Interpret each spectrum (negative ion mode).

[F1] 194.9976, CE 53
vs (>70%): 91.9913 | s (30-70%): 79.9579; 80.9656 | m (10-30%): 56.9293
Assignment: Likely inorganic or metal-containing ion. The spectrum may be mixed. Observed at 4.0 min.

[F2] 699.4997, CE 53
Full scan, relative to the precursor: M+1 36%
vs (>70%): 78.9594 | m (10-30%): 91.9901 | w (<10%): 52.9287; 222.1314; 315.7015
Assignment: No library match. Formula candidates: C38H73N2O5P2- 0.10. Observed at 3.9 min.

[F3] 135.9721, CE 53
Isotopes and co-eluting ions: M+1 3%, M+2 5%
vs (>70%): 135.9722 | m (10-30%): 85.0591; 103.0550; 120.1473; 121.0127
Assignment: Likely inorganic or metal-containing ion. This scan alone may not settle the call. Observed at 4.1 min.

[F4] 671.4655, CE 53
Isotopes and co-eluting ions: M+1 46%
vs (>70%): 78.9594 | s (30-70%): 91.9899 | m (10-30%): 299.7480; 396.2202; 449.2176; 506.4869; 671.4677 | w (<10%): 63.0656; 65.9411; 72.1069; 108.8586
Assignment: A weak lead: PA 34:2, C37H69O8P, [M-H]-. Observed at 4.0 min.
Annotated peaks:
671.4677 C37H68O8P- precursor
78.9594 O3P-

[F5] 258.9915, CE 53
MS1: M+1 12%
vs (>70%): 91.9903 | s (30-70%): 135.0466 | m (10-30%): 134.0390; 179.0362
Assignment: Tentative composition C9H7O7S-. Observed at 3.9 min.
Possible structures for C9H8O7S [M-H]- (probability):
caffeic acid 3-sulfate, O=C(O)C=Cc1ccc(O)c(OS(=O)(=O)O)c1 (0.08)
Caffeic acid 4-O-sulfate, O=C(O)C=Cc1ccc(OS(=O)(=O)O)c(O)c1 (0.04)
something else (0.88)

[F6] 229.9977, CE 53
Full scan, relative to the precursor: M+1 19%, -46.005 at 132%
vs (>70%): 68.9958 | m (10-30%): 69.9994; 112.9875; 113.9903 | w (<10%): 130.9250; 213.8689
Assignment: Tentative composition C4H3F6O4-. What was isolated is the M+1 isotope of that ion. Observed at 3.9 min.

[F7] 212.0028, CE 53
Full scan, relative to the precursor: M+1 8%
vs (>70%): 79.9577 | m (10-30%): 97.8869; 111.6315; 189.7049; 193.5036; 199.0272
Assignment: Likely inorganic or metal-containing ion. This scan alone may not settle the call. Observed at 4.2 min.

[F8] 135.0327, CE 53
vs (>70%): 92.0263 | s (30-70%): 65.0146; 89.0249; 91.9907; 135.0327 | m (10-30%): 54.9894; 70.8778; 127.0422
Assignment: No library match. Formula: undetermined. Neutral losses: HNCO to 92.0263. The spectrum may be mixed. Observed at 4.1 min.

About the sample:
Instrument: Thermo Q Exactive Orbitrap
Study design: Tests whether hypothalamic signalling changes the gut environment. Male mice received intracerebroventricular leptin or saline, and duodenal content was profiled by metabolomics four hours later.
Run type: pooled QC
This injection: sample source: Quality Control; material: Duodenum; treatment group: Quality Control
Data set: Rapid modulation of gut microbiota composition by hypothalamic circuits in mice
